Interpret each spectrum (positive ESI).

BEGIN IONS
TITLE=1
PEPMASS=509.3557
266.1732 100 C13H25NNaO3+
133.0863 14
509.3517 9 C26H50N2NaO6+ precursor
89.0597 8
267.1776 8
102.0667 6
80.0545 6
168.1096 6
145.1025 5
86.0939 4
124.0792 4
506.3162 4
136.1044 3
199.1259 3
506.3445 3
507.3553 3
103.0722 3
478.1900 3
506.2612 3
126.0925 3
436.3290 3
164.1055 3
177.1113 3
424.2590 3
250.8236 2
268.1269 2
283.1210 2
155.0955 2
END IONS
Ion formula probably C26H50N2NaO6+. Another ion of the same compound would help confirm this. (p = 0.70). Observed at 4.8 min.

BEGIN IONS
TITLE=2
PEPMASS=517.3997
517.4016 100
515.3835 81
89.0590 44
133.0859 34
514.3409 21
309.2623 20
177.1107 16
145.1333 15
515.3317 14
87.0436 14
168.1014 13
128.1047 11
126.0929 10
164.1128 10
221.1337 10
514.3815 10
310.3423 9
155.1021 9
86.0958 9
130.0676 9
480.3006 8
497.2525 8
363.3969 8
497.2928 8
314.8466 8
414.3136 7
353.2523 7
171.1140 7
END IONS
By mass alone: 145.1333 C7H17N2O+, 133.0859 C6H13O3+, 87.0436 C4H7O2+. Observed at 4.9 min.

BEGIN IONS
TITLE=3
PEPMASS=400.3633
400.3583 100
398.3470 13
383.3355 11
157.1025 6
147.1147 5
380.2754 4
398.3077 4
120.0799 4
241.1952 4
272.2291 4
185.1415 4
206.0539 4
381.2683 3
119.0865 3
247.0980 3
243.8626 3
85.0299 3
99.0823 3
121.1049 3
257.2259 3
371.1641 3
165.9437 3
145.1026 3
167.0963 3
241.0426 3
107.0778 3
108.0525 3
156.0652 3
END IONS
Precursor loses NH3 to 383.3355. By mass alone: 156.0652 C7H10NO3+. Observed at 4.9 min.

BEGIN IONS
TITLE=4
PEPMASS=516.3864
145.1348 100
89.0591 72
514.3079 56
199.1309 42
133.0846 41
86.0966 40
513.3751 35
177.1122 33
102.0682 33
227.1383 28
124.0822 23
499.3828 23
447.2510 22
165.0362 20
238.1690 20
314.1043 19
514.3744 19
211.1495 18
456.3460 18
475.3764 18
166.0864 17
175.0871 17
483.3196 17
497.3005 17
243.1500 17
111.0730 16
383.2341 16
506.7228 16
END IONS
By mass alone: 166.0864 C9H12NO2+, 86.0966 C5H12N+. Observed at 4.9 min.

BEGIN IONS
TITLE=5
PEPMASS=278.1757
120.0802 100 C8H10N+ loss of C8H14O3
194.1206 59
204.1357 20
177.0903 17 C11H13O2+ loss of C5H11NO
278.1761 13 C16H24NO3+ precursor
208.0903 9
195.1245 8
135.0756 8
85.0655 6 C5H9O+ loss of C11H15NO2
103.1254 5
121.0960 5
173.1328 5 C13H17+ loss of C3H7NO3
162.1323 5
232.1365 5
193.1228 4 C12H17O2+ loss of C4H7NO
242.1326 4
84.0818 4
109.1006 4 C8H13+ loss of C8H11NO3
196.1159 4
274.2779 4
110.0690 4
113.0971 4
106.0707 4
246.1174 4
260.1297 3
95.0834 3
182.0464 3
235.0968 3
END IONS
[M+H]+ of C16H23NO3; a weak lead is Phe-C7:0, CCCCCCC(=O)NC(Cc1ccccc1)C(=O)O or something close to it. Likely class: Carboxylic acids and derivatives. (p = 0.62). Observed at 4.9 min.

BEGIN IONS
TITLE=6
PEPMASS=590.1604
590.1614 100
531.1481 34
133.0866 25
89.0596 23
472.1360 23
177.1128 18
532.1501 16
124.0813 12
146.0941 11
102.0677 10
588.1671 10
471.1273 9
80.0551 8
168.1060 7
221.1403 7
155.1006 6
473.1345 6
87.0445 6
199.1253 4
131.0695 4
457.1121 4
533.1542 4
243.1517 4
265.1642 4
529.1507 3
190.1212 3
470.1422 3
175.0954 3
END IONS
By mass alone: 89.0596 C4H9O2+, 87.0445 C4H7O2+. Observed at 5.0 min.

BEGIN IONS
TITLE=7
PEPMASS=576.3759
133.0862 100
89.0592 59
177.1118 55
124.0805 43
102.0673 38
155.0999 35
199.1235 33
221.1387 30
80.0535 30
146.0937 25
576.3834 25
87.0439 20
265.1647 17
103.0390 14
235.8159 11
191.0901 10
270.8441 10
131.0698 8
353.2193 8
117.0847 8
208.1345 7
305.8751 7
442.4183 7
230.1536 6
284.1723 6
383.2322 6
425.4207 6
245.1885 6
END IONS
By mass alone: 133.0862 C6H13O3+, 103.0390 C4H7O3+, 89.0592 C4H9O2+, 87.0439 C4H7O2+. Observed at 5.0 min.

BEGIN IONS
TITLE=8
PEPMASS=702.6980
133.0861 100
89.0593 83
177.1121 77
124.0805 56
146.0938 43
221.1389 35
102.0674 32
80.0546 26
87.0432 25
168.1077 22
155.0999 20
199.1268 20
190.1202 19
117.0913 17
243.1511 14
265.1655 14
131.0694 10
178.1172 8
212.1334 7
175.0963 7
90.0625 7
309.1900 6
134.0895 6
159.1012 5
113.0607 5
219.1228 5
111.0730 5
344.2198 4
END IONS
By mass alone: 159.1012 C8H15O3+, 133.0861 C6H13O3+, 117.0913 C6H13O2+, 89.0593 C4H9O2+. Observed at 5.0 min.

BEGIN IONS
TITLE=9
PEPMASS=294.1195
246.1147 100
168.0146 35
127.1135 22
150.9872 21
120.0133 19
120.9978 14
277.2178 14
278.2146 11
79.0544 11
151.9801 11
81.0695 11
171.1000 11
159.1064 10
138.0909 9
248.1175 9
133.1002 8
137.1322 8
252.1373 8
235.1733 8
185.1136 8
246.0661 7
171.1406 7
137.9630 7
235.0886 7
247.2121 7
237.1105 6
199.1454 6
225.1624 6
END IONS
Precursor loses CH4S to 246.1147. By mass alone: 138.0909 C8H12NO+, 81.0695 C6H9+, 79.0544 C6H7+. Observed at 5.0 min.

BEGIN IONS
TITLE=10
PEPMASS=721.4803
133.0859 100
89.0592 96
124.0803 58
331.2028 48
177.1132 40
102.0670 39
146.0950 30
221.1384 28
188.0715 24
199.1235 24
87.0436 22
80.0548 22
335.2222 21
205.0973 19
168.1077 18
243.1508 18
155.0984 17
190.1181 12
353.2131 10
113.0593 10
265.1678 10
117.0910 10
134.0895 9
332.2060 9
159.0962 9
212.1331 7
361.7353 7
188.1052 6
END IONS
By mass alone: 133.0859 C6H13O3+, 117.0910 C6H13O2+, 113.0593 C6H9O2+, 89.0592 C4H9O2+, 87.0436 C4H7O2+. Observed at 5.1 min.

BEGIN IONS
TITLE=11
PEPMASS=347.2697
347.2693 100 C21H35N2O2+ precursor
221.1645 74 C13H21N2O+ loss of C8H14O
204.1390 26 C13H18NO+ loss of C8H17NO
86.0965 20 C5H12N+
229.2267 15 C13H29N2O+ loss of C8H6O
222.1688 11
212.1991 7
230.2357 4
91.0538 4 C7H7+
205.1427 4
120.0792 3
103.1234 3
329.2575 2
127.1120 2
144.1367 2
148.0762 2
213.2039 1
87.0984 1
330.2689 1
257.8094 1
345.2395 1
185.0977 1
337.1736 1
84.0816 1
END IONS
Likely formula C21H34N2O2 ([M+H]+, ion C21H35N2O2+). (p = 0.80). Observed at 5.2 min.

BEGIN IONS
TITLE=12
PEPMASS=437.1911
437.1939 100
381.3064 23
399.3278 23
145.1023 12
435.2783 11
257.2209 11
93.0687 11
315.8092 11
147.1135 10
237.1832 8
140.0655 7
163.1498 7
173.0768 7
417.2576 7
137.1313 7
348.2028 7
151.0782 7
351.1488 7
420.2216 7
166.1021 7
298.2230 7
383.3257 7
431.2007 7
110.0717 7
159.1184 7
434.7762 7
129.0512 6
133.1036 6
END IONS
By mass alone: 110.0717 C5H8N3+. Observed at 5.3 min.

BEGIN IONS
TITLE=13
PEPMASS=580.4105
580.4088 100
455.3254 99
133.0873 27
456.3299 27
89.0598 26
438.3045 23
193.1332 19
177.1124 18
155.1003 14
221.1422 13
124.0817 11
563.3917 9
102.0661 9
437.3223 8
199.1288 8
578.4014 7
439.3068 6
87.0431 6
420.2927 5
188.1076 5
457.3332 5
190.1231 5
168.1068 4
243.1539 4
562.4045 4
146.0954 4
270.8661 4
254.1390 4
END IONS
By mass alone: 102.0661 C3H8N3O+, 89.0598 C4H9O2+. Observed at 5.4 min.

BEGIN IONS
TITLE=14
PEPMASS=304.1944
150.0591 100 C5H12NO2S+ from *NC(CCSC)C(=O)O
104.0527 30 C4H10NS+
133.0314 19 C5H9O2S+ from *C(CCSC)C(=O)O
256.1908 15 C14H26NO3+ loss of CH4S
304.1967 9 C15H30NO3S+ precursor
286.1879 7
155.1409 5
258.1883 5 C14H28NOS+ loss of CH2O2
152.0623 3
257.1915 3
151.0654 3
210.1909 3
207.1819 2
137.1363 2
120.0792 2
302.2257 2
156.1467 2
259.1886 2
105.0699 1
302.3050 1
115.0915 1
220.0766 1
95.0798 1
187.0866 1
84.0793 1
106.0441 1
168.0782 1
284.2462 1
END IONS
[M+H]+ of C15H29NO3S, probably 2-(decanoylamino)-4-methylsulfanylbutanoic acid, CCCCCCCCCC(=O)NC(CCSC)C(=O)O. Likely class: Carboxylic acids and derivatives. (p = 0.87). Observed at 5.5 min.
Possible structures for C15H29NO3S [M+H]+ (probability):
  2-(decanoylamino)-4-methylsulfanylbutanoic acid, CCCCCCCCCC(=O)NC(CCSC)C(=O)O: 0.87
  something else: 0.13

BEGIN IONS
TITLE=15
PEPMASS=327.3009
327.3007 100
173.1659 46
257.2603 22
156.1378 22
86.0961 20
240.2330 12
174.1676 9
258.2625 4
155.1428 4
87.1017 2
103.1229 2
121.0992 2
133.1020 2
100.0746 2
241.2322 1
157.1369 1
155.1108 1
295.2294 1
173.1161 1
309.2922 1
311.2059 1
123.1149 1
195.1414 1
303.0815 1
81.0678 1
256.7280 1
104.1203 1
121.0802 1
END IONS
By mass alone: 155.1428 C10H19O+, 86.0961 C5H12N+. Observed at 5.5 min.

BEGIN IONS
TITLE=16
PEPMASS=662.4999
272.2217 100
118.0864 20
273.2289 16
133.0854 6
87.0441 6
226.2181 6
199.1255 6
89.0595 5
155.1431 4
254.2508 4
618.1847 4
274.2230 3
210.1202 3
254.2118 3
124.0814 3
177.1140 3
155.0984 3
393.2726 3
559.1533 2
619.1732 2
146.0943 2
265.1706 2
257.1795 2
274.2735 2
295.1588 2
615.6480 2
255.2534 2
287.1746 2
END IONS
By mass alone: 118.0864 C5H12NO2+, 89.0595 C4H9O2+, 87.0441 C4H7O2+. Observed at 5.5 min.

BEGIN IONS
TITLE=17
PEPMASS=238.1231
238.1228 100 C16H16NO+ precursor
223.0985 14 C15H13NO+•
130.0653 8 C9H8N+ loss of C7H8O
146.0604 8 C9H8NO+ loss of C7H8
131.0716 7
180.0806 4 C13H10N+ loss of C3H6O
224.1023 3
121.0658 3 C8H9O+ loss of C8H7N
204.0803 2 C15H10N+ loss of CH6O
210.1243 2
195.1013 2
118.0650 2 C8H8N+ loss of C8H8O
178.0780 2 C14H10+•
194.0934 2
222.0931 2
220.1162 2
208.0779 1
219.1408 1
128.0498 1 C9H6N+ loss of C7H10O
193.1020 1 C15H13+ loss of CH3NO
145.0635 1
131.0924 1
221.0993 1
115.0544 1 C9H7+ loss of C7H9NO
162.8112 1
132.0441 1 C8H6NO+ loss of C8H10
147.0596 1
177.0528 1
END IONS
Likely formula C16H15NO ([M+H]+, ion C16H16NO+). (p = 0.80). Observed at 5.5 min.

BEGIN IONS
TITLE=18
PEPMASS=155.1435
85.1009 100 C6H13+ loss of C4H6O
95.0849 83 C7H11+ loss of C3H8O
81.0685 38
155.1410 26
85.0636 16
96.0881 7
86.1045 5
116.0024 4
83.0832 4
113.9648 3
118.0702 3
137.1267 3
END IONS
Ion formula probably C10H19O+. Another ion of the same compound would help confirm this. (p = 0.83). Observed at 5.6 min.

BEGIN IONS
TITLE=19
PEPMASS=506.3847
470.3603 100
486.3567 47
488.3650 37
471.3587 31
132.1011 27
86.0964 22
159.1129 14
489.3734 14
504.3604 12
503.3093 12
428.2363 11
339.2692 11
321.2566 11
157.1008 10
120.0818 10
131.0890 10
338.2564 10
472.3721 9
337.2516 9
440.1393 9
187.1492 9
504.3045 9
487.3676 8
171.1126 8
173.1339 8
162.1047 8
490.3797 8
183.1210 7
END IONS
Likely formula C30H51NO5 ([M+H]+, ion C30H52NO5+). Observed at 5.7 min.

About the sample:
Organism: Homo sapiens
MS platform: maXis impact HD
Study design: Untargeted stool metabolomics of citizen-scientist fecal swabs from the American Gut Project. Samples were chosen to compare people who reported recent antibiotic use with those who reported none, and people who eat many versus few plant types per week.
Material: stool (fecal swab)
Extract: 90% ethanol-water
Method: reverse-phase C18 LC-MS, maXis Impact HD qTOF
Data set: American Gut Phase 1 - Metabolomics
